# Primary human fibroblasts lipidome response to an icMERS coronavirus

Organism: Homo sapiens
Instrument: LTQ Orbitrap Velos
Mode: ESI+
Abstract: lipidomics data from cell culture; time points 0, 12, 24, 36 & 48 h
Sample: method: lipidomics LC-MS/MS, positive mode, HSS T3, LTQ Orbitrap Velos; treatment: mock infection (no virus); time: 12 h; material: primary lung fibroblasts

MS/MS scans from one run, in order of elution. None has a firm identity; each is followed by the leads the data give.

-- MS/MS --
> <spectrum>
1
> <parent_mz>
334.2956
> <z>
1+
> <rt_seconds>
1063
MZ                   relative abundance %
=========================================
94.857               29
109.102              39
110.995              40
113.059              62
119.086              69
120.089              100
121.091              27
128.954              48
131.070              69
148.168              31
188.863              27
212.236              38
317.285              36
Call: Best ion formula, uncertain: C18H40NO4+. This scan alone may not settle the call.

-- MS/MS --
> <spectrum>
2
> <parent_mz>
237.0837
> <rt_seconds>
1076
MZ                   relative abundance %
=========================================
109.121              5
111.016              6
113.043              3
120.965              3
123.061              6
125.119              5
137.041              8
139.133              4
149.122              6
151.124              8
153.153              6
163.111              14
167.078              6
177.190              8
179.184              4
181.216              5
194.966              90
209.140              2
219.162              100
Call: Reads as calcium adduct ion (CaC8H21O3S+). This scan alone may not settle the call.

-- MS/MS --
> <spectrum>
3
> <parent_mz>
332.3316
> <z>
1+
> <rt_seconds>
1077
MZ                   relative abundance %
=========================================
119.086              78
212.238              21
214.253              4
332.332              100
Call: Fragments: 214.253 C14H32N+, 212.238 C14H30N+, 119.086 C9H11+. Likely dodecyl-[(4-ethylphenyl)methyl]-dimethylazanium, CCCCCCCCCCCC[N+](C)(C)Cc1ccc(CC)cc1 or a close isomer (C23H42N, [M]+). Likely class: Benzene and substituted derivatives.
Ranked candidates for C23H42N [M]+: dodecyl-[(4-ethylphenyl)methyl]-dimethylazanium, CCCCCCCCCCCC[N+](C)(C)Cc1ccc(CC)cc1 (72%); none of these (28%)

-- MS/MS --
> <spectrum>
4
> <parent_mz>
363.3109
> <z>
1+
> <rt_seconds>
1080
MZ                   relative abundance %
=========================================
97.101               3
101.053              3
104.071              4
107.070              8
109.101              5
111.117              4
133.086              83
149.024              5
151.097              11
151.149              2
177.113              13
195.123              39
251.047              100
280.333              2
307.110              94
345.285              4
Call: Assigned ions: 195.123 C8H19O5+, 151.097 C6H15O4+. Best ion formula, uncertain: C20H43O5+.

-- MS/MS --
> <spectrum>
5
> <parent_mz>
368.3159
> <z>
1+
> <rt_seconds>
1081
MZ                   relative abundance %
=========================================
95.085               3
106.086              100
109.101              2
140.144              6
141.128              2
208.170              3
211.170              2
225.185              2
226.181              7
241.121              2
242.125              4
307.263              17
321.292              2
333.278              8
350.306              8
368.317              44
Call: Peaks explained: 350.306 C22H40NO2+, 333.278 C22H37O2+, 307.263 C20H35O2+, 226.181 C13H24NO2+, 140.144 C9H18N+, 106.086 C4H12NO2+. A weak lead: FA 18:2 amide of diethanolamine, C22H41NO3, [M+H]+.

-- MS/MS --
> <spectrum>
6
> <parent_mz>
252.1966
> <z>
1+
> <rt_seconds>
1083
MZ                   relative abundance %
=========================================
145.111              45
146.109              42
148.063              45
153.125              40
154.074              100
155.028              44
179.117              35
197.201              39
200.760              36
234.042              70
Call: Best ion formula, uncertain: C15H26NO2+.

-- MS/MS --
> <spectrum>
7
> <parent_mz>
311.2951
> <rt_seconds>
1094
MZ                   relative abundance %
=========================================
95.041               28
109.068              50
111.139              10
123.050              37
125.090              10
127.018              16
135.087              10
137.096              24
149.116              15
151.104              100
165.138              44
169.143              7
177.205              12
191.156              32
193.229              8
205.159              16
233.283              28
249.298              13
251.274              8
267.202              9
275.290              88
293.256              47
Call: Peaks explained: 251.274 C18H35+, 137.096 C9H13O+. Best ion formula, uncertain: C20H39O2+. Much of the strong signal is not assigned to this ion.

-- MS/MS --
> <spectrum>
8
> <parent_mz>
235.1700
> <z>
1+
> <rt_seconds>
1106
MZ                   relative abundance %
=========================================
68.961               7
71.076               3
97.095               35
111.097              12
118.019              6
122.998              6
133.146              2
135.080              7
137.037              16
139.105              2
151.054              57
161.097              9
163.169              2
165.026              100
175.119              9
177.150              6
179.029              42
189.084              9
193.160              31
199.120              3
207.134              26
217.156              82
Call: Ion formula C15H23O2+; adduct and structure open. This scan alone may not settle the call. Much of the strong signal is not assigned to this ion.

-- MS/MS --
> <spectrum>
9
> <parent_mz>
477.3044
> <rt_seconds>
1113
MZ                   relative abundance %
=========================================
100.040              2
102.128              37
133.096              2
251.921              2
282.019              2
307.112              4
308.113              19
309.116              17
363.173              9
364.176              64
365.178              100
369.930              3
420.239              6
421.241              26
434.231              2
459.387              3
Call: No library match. Formula: undetermined. Mass differences fit C4H8 to 421.241. Small ions: 102.128 C6H16N+.

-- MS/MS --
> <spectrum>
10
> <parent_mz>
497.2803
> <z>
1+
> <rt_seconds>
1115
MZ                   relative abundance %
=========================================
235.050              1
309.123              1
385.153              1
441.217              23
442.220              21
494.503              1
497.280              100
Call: [M+Na]+ of C28H43O4P; best candidate, uncertain: bis(2,4-ditert-butylphenyl) hydrogen phosphate, CC(C)(C)c1ccc(OP(=O)(O)Oc2ccc(C(C)(C)C)cc2C(C)(C)C)c(C(C)(C)C)c1. Likely class: Organic phosphoric acids and derivatives. This ion alone may not settle the call.

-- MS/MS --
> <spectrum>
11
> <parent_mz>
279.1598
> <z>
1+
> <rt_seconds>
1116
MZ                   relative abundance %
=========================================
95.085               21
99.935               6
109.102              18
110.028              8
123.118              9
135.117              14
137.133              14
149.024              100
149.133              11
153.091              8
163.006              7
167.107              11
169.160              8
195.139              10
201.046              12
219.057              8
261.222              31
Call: Fragments: 149.024 C8H5O3+, 109.102 C8H13+, 95.085 C7H11+. Likely formula C16H22O4 ([M+H]+, ion C16H23O4+). Likely class: Benzene and substituted derivatives.
Ranked candidates for C16H22O4 [M+H]+: Dibutyl phthalate, CCCCOC(=O)c1ccccc1C(=O)OCCCC (13%); Diisobutyl phthalate, CC(C)COC(=O)c1ccccc1C(=O)OCC(C)C (3%); none of these (84%)

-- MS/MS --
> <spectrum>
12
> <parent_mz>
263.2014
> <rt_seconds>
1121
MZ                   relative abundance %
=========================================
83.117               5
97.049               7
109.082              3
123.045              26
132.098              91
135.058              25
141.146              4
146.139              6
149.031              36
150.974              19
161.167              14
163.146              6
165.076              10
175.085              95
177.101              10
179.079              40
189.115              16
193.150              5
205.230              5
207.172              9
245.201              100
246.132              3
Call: Ion formula C17H27O2+; adduct and structure open. This scan alone may not settle the call. Much of the strong signal is not assigned to this ion.

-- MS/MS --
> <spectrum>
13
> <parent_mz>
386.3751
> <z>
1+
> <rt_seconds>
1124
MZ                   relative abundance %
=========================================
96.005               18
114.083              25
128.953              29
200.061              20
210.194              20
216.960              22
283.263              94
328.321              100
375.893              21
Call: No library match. Formula candidates: C22H48N3O2+ (37% of fragment height).

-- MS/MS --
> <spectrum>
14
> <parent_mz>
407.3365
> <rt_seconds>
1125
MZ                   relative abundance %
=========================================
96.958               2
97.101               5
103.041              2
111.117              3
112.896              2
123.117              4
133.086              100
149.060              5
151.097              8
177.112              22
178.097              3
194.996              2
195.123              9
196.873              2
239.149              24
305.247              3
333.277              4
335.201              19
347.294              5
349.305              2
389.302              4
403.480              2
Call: Main product ions: 239.149 C10H23O6+, 195.123 C8H19O5+. Likely formula C22H46O6 ([M+H]+, ion C22H47O6+). Likely class: Organooxygen compounds.
Ranked candidates for C22H46O6 [M+H]+: Laureth-5, CCCCCCCCCCCCOCCOCCOCCOCCOCCO (30%); CCCCCCCCC(C)CCOCCOCCOCCOCCOCCO (3%); none of these (67%)

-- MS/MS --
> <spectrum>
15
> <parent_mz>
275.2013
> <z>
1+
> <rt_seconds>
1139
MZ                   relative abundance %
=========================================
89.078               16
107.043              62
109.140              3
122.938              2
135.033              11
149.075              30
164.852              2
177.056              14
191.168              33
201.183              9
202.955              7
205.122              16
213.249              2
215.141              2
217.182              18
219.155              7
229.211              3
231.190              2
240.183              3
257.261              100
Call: Ion formula C18H27O2+; adduct and structure open. This scan alone may not settle the call. Much of the strong signal is not assigned to this ion.

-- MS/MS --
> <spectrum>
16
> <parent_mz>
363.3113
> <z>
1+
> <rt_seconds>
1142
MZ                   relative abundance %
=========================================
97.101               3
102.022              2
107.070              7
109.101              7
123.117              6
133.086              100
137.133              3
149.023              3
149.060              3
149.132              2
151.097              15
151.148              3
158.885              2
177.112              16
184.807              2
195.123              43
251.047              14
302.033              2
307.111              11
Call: Likely formula C20H42O5 ([M+H]+, ion C20H43O5+). Likely class: Organooxygen compounds.
Ranked candidates for C20H42O5 [M+H]+: 3,6,9,12-Tetraoxatetracosan-1-ol, CCCCCCCCCCCCOCCOCCOCCOCCO (30%); 2-[2-[2-[2-(10-methylundecoxy)ethoxy]ethoxy]ethoxy]ethanol, CC(C)CCCCCCCCCOCCOCCOCCOCCO (4%); none of these (66%)

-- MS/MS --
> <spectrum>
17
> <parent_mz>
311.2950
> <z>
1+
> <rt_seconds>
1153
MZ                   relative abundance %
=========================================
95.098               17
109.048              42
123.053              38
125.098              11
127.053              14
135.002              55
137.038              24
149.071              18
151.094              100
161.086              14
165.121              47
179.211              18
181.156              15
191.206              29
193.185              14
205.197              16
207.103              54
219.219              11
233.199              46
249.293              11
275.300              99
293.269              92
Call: Best ion formula, uncertain: C20H39O2+. Much of the strong signal is not assigned to this ion.

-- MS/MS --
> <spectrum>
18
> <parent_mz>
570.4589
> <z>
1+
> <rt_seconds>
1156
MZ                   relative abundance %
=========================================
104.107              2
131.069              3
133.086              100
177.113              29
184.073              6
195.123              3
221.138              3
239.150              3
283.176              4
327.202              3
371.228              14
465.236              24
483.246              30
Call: Peaks explained: 177.113 C8H17O4+, 133.086 C6H13O3+. Likely formula C29H60O9 ([M+NH4]+, ion C29H64NO9+). Likely class: Organooxygen compounds.
Ranked candidates for C29H60O9 [M+NH4]+: CCCCCCCCCCCCCOCCOCCOCCOCCOCCOCCOCCOCCO (43%); CCCCCCCCCCCC(C)OCCOCCOCCOCCOCCOCCOCCOCCO (15%); CC(C)CCCCCCCCCCOCCOCCOCCOCCOCCOCCOCCOCCO (5%); none of these (37%)

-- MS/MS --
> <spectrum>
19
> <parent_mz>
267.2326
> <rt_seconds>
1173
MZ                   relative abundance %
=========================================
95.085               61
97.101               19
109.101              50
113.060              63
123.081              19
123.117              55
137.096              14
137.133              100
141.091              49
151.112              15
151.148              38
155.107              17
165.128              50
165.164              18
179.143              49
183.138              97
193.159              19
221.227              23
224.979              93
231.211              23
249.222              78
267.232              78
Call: Assigned ions: 249.222 C17H29O+, 183.138 C11H19O2+, 137.133 C10H17+. Likely formula C17H30O2 ([M+H]+, ion C17H31O2+).
Ranked candidates for C17H30O2 [M+H]+: 4-dodecyl-2-methyl-2H-furan-5-one, CCCCCCCCCCCCC1=CC(C)OC1=O (22%); Capensifuranone, CCCC(C)CC(C)CC(C)C1OC(=O)C(C)=C1C (7%); 2-heptyl-4-hexyl-2H-furan-5-one, CCCCCCCC1C=C(CCCCCC)C(=O)O1 (6%); none of these (65%)

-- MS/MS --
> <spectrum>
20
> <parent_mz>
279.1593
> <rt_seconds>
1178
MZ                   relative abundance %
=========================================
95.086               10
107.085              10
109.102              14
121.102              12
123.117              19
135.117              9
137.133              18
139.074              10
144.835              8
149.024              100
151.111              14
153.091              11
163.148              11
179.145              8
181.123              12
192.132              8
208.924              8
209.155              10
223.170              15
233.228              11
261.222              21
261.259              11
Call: Fragment formulas: 223.170 C14H23O2+, 151.111 C10H15O+, 149.024 C8H5O3+, 137.133 C10H17+, 123.117 C9H15+, 109.102 C8H13+. Likely formula C16H22O4 ([M+H]+, ion C16H23O4+). Likely class: Benzene and substituted derivatives.
Ranked candidates for C16H22O4 [M+H]+: Dibutyl phthalate, CCCCOC(=O)c1ccccc1C(=O)OCCCC (7%); Octyl hydrogen phthalate, CCCCCCCCOC(=O)c1ccccc1C(=O)O (3%); none of these (90%)

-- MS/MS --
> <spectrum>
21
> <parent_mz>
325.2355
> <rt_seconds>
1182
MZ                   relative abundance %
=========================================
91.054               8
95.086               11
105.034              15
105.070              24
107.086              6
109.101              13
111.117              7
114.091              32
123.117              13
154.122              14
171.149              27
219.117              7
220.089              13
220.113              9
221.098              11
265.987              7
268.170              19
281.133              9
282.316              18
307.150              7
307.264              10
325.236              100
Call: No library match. Formula: undetermined. Small ions: 123.117 C9H15+, 114.091 C6H12NO+, 111.117 C8H15+, 109.101 C8H13+, 107.086 C8H11+, 105.070 C8H9+, 95.086 C7H11+, 91.054 C7H7+.

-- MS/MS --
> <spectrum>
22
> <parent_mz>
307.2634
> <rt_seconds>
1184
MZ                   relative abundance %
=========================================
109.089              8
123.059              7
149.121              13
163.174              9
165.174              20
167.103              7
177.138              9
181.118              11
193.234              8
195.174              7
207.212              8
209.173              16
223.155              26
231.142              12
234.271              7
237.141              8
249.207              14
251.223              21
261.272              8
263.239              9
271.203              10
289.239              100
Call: Fragment formulas: 207.212 C15H27+, 195.174 C13H23O+. Best ion formula, uncertain: C20H35O2+. Much of the strong signal is not assigned to this ion.
